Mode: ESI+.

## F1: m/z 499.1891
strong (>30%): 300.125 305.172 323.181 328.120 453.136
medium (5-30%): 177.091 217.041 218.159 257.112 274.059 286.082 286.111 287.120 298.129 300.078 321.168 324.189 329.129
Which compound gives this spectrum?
Candidate ion formulas, none certain: C26H31N2O6S+ (score 0.14, explains 93%). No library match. Retention 180 s.

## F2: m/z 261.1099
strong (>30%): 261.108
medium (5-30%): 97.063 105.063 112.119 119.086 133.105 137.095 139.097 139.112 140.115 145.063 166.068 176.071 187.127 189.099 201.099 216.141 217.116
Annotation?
Best ion formula, uncertain: C13H18NaO4+. Retention 216 s.

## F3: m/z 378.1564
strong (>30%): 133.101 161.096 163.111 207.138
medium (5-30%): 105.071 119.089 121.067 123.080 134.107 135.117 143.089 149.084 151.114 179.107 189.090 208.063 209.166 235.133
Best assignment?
Fragments with one fitting formula: 135.117 C10H15+, 133.101 C10H13+. No confident formula. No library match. Retention 200 s.

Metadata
Source given for the study: animalia
MS platform: maXis
Preparation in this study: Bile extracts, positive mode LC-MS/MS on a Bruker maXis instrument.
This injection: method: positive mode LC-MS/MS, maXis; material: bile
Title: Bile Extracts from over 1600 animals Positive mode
